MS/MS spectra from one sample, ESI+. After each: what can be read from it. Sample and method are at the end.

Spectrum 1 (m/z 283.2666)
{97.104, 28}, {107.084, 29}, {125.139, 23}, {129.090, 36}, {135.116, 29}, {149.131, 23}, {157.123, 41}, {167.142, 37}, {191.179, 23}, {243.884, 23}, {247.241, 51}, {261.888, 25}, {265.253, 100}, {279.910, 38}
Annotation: Losses from the precursor: H2O to 265.253. Ranked ion formulas (unconfirmed): C18H35O2+, score 0.70. Top candidate: [M+H]+ of C18H34O2. Assuming C18H35O2+: main product ions: 265.253 C18H33O+, 247.241 C18H31+, 167.142 C11H19O+, 157.123 C9H17O2+, 135.116 C10H15+, 107.084 C8H11+. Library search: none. Observed at 7.5 min.

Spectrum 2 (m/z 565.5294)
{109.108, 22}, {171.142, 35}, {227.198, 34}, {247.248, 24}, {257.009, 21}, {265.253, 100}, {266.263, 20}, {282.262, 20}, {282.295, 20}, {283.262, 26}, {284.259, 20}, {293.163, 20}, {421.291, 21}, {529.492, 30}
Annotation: Ion formula probably C36H69O4+. This scan alone may not settle the call. Some main peaks are unassigned, so the spectrum may be mixed. Observed at 7.5 min.

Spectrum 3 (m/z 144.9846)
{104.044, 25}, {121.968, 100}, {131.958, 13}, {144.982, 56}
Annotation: Probably not a sample metabolite as such: chromium adduct ion, CrC2H7NO3+. This scan alone may not settle the call. Observed at 7.7 min.

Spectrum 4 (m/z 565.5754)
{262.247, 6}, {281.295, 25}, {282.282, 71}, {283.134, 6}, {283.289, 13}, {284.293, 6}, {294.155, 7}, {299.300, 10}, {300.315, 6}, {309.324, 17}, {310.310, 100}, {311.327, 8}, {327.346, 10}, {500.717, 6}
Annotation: [M+H]+ of C36H72N2O2; a weak lead is N-[2-(hexadecanoylamino)ethyl]octadecanamide, CCCCCCCCCCCCCCCCCC(=O)NCCNC(=O)CCCCCCCCCCCCCCC or something close to it. Observed at 7.8 min.
Peak formulas, by exact mass: 281.295: C18H37N2+; 282.282: C18H36NO+; 309.324: C20H41N2+; 310.310: C20H40NO+
Structure candidates for C36H72N2O2 [M+H]+, most likely first: N-[2-(hexadecanoylamino)ethyl]octadecanamide, CCCCCCCCCCCCCCCCCC(=O)NCCNC(=O)CCCCCCCCCCCCCCC (43%); other (57%)

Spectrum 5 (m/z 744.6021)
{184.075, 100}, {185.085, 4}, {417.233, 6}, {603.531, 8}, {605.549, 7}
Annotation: Ranked ion formulas (unconfirmed): C42H82NO9+, score 0.31; C42H83NO7P+, score 0.08. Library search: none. Observed at 7.9 min.

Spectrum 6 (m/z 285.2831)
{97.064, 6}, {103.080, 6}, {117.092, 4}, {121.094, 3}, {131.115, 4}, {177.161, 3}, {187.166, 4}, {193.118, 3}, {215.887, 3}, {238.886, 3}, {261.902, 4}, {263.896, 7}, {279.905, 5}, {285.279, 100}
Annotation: No formula scored well. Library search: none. Observed at 7.9 min.

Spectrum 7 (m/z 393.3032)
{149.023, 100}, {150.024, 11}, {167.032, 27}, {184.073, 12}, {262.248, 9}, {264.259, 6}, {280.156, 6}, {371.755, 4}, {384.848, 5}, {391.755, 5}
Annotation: Ion formula probably C22H42NaO4+. This scan alone may not settle the call. Observed at 8.1 min.

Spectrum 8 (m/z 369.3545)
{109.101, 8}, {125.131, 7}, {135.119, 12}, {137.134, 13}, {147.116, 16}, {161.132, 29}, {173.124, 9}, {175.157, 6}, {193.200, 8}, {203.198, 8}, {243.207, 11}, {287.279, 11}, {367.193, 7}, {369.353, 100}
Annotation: Low-mass fragments fit 137.134 C10H17+. Ranked ion formulas (unconfirmed): C27H45+, score 0.20. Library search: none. Observed at 8.1 min.

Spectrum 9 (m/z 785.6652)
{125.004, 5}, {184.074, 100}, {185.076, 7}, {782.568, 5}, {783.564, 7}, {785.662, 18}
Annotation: Probably SM 40:2;O2, C45H89N2O6P, as [M+H]+. Observed at 8.2 min.
Peak formulas, by exact mass: 184.074: C5H15NO4P+; 785.662: precursor

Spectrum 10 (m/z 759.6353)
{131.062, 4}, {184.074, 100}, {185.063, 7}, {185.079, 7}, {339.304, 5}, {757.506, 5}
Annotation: Probably SM 38:1;O2, C43H87N2O6P, as [M+H]+. Observed at 8.2 min.

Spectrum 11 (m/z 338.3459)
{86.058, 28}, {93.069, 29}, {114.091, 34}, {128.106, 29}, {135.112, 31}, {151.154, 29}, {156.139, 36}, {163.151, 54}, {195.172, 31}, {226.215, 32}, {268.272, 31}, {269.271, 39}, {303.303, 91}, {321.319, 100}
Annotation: Probably FA 22:1 amide, C22H43NO, as [M+H]+. Observed at 8.2 min.

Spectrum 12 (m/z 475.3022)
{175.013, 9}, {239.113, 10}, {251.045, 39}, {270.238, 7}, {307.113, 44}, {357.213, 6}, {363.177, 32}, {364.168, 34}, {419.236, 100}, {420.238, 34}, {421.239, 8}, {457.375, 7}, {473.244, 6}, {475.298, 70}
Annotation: [M+H]+ of C28H43O4P; best candidate, uncertain: bis(2,4-ditert-butylphenyl) hydrogen phosphate, CC(C)(C)c1ccc(OP(=O)(O)Oc2ccc(C(C)(C)C)cc2C(C)(C)C)c(C(C)(C)C)c1. This scan alone may not settle the call. Observed at 8.4 min.
Peak formulas, by exact mass: 251.045: C12H12O4P+; 307.113: C16H20O4P+; 363.177: C20H28O4P+; 419.236: C24H36O4P+ (C4H8 lost); 475.298: precursor
Structure candidates for C28H43O4P [M+H]+, most likely first: bis(2,4-ditert-butylphenyl) hydrogen phosphate, CC(C)(C)c1ccc(OP(=O)(O)Oc2ccc(C(C)(C)C)cc2C(C)(C)C)c(C(C)(C)C)c1 (54%); other (46%)

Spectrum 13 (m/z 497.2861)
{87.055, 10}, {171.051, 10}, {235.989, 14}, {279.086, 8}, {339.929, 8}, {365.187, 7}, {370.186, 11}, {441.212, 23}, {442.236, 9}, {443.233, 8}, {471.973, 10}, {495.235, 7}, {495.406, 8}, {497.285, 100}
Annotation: Ion formula probably C28H43NaO4P+. This ion alone may not settle the call. Observed at 8.5 min.

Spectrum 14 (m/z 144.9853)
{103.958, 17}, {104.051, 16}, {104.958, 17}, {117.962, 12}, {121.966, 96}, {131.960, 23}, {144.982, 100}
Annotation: Probably not a sample metabolite as such: chromium adduct ion, CrC2H7NO3+. Observed at 8.5 min.

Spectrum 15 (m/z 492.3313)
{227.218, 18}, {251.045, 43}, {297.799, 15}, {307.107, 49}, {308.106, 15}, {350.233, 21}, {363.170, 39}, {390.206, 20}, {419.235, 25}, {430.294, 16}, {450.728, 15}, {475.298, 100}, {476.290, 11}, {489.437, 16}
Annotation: [M+NH4]+ of C28H43O4P; best candidate, uncertain: bis(2,4-ditert-butylphenyl) hydrogen phosphate, CC(C)(C)c1ccc(OP(=O)(O)Oc2ccc(C(C)(C)C)cc2C(C)(C)C)c(C(C)(C)C)c1. Observed at 8.5 min.
Peak formulas, by exact mass: 251.045: C12H12O4P+; 307.107: C16H20O4P+; 308.106: C15H19NO4P+; 363.170: C20H28O4P+; 419.235: C24H36O4P+ (C4H11N lost); 475.298: C28H44O4P+ (NH3 lost); 476.290: C27H43NO4P+ (CH4 lost)
Structure candidates for C28H43O4P [M+NH4]+, most likely first: bis(2,4-ditert-butylphenyl) hydrogen phosphate, CC(C)(C)c1ccc(OP(=O)(O)Oc2ccc(C(C)(C)C)cc2C(C)(C)C)c(C(C)(C)C)c1 (69%); other (31%)

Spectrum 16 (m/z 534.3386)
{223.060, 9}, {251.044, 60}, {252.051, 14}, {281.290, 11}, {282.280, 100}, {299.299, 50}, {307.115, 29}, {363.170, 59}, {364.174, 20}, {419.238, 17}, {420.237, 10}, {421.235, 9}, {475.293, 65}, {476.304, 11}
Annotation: Ion formula probably C30H49NO5P+. This scan alone may not settle the call. Observed at 8.5 min.
Peak formulas, by exact mass: 282.280: C18H36NO+; 299.299: C19H39O2+; 363.170: C20H28O4P+; 419.238: C24H36O4P+

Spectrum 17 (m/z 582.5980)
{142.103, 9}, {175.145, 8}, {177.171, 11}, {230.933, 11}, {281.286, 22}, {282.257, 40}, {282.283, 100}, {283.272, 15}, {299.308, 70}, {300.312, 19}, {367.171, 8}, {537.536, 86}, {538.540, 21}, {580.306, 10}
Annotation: [M+NH4]+ of C36H72N2O2; a weak lead is N-[2-(hexadecanoylamino)ethyl]octadecanamide, CCCCCCCCCCCCCCCCCC(=O)NCCNC(=O)CCCCCCCCCCCCCCC or something close to it. This scan alone may not settle the call. Observed at 8.6 min.
Peak formulas, by exact mass: 175.145: C8H19N2O2+; 281.286: C19H37O+; 282.257: C16H32N3O+; 282.283: C18H36NO+; 283.272: C17H35N2O+; 299.308: C18H39N2O+; 537.536: C34H69N2O2+ (C2H7N lost)
Structure candidates for C36H72N2O2 [M+NH4]+, most likely first: N-[2-(hexadecanoylamino)ethyl]octadecanamide, CCCCCCCCCCCCCCCCCC(=O)NCCNC(=O)CCCCCCCCCCCCCCC (69%); other (31%)

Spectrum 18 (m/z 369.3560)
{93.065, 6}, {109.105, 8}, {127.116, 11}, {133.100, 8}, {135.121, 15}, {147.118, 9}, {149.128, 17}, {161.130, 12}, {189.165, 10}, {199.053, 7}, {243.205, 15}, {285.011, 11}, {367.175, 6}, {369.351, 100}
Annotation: Ion formula probably C27H45+. This scan alone may not settle the call. Observed at 8.7 min.

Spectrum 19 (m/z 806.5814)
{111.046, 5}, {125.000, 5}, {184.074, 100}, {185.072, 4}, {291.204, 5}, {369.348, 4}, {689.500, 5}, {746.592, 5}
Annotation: Ion formula probably C46H81NO8P+. This scan alone may not settle the call. Observed at 8.7 min.
Peak formulas, by exact mass: 111.046: C6H7O2+; 125.000: C2H6O4P+; 184.074: C5H15NO4P+

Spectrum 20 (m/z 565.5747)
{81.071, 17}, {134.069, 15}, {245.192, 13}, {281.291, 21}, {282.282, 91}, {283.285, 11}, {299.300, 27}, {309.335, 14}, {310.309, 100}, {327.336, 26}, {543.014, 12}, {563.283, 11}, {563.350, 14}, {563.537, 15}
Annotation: [M+H]+ of C36H72N2O2; a weak lead is N-[2-(hexadecanoylamino)ethyl]octadecanamide, CCCCCCCCCCCCCCCCCC(=O)NCCNC(=O)CCCCCCCCCCCCCCC or something close to it. This scan alone may not settle the call. Observed at 8.8 min.
Peak formulas, by exact mass: 81.071: C6H9+; 245.192: C17H25O+; 282.282: C18H36NO+; 310.309: C20H40NO+; 327.336: C20H43N2O+
Structure candidates for C36H72N2O2 [M+H]+, most likely first: N-[2-(hexadecanoylamino)ethyl]octadecanamide, CCCCCCCCCCCCCCCCCC(=O)NCCNC(=O)CCCCCCCCCCCCCCC (66%); other (34%)

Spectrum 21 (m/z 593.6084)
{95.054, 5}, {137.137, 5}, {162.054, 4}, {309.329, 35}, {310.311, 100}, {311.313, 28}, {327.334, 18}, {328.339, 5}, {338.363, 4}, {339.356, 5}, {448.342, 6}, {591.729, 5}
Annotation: Ion formula probably C38H77N2O2+. This scan alone may not settle the call. Observed at 8.8 min.
Peak formulas, by exact mass: 309.329: C20H41N2+; 310.311: C20H40NO+
Structure candidates for C38H76N2O2 [M+H]+, most likely first: CCCCCCCCCCCCCCCCCC(=O)NCCNC(=O)CCCCCCCCCCCCCCCCC (24%); CC(C)CCCCCCCCCCCCCCC(=O)NCCNC(=O)CCCCCCCCCCCCCCC(C)C (9%); other (67%)

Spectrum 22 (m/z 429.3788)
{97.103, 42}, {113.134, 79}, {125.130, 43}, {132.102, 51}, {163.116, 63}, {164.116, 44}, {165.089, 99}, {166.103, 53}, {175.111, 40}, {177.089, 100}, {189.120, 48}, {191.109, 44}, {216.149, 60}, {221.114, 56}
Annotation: Ion formula probably C29H49O2+. This scan alone may not settle the call. Observed at 8.8 min.

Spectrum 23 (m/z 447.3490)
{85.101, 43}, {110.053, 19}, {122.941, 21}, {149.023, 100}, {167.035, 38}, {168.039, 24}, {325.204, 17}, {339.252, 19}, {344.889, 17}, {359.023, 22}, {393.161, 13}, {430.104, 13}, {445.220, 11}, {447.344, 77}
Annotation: [M+H]+ of C28H46O4; a weak lead is CC(C)C(C)OC(=O)CC(C)C1CCC2C3C(O)CC4CC(=O)CCC4(C)C3CCC12C or something close to it. Observed at 8.8 min.
Peak formulas, by exact mass: 85.101: C6H13+; 149.023: C8H5O3+; 167.035: C8H7O4+; 339.252: C20H35O4+; 447.344: precursor

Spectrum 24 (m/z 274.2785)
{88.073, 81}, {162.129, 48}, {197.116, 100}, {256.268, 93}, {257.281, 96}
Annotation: Ion formula probably C16H36NO2+. This scan alone may not settle the call. Observed at 8.9 min.

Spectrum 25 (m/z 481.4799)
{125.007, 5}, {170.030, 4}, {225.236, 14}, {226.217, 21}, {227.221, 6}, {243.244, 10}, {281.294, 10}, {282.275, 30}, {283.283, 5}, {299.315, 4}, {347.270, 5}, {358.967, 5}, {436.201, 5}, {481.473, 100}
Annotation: Ion formula probably C30H61N2O2+. This scan alone may not settle the call. Observed at 8.9 min.

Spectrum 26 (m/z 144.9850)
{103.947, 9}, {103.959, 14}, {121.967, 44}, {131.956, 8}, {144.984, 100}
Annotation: Ion formula probably C5H2N2NaS+. Observed at 9.0 min.

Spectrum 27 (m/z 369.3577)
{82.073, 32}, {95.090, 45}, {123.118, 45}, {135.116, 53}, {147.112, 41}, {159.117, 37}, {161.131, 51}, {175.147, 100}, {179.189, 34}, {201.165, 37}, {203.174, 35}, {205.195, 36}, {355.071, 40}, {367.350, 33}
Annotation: Ion formula probably C27H45+. This scan alone may not settle the call. Observed at 9.3 min.

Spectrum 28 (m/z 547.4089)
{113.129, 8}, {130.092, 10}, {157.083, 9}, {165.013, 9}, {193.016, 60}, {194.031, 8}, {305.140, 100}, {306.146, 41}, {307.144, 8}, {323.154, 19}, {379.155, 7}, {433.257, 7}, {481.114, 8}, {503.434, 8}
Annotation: Likely formula C33H54O6 ([M+H]+, ion C33H55O6+). This scan alone may not settle the call. Observed at 9.3 min.
Peak formulas, by exact mass: 193.016: C9H5O5+; 305.140: C17H21O5+; 323.154: C17H23O6+; 433.257: C25H37O6+
Structure candidates for C33H54O6 [M+H]+, most likely first: Tris(2-ethylhexyl)trimellitate, CCCCC(CC)COC(=O)c1ccc(C(=O)OCC(CC)CCCC)c(C(=O)OCC(CC)CCCC)c1 (30%); trioctyl benzene-1,2,4-tricarboxylate, CCCCCCCCOC(=O)c1ccc(C(=O)OCCCCCCCC)c(C(=O)OCCCCCCCC)c1 (12%); tris(6-methylheptyl) benzene-1,2,4-tricarboxylate, CC(C)CCCCCOC(=O)c1ccc(C(=O)OCCCCCC(C)C)c(C(=O)OCCCCCC(C)C)c1 (8%); trioctan-2-yl benzene-1,2,4-tricarboxylate, CCCCCCC(C)OC(=O)c1ccc(C(=O)OC(C)CCCCCC)c(C(=O)OC(C)CCCCCC)c1 (4%); other (46%)

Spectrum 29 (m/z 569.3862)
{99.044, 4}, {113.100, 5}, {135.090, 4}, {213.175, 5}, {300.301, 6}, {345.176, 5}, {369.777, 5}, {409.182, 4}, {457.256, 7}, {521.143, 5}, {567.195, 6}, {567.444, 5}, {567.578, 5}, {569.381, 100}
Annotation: Ion formula C33H54NaO6+; adduct and structure open. This ion alone may not settle the call. Observed at 9.3 min.

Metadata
Sample origin: Homo sapiens
Mass spectrometer: maXis
Preparation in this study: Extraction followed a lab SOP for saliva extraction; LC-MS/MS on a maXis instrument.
Study design: Cultures of human cells and their media were analysed by LC-MS on a maXis instrument.
Method: maXis
Material: cell culture
Title: Human cell cultures
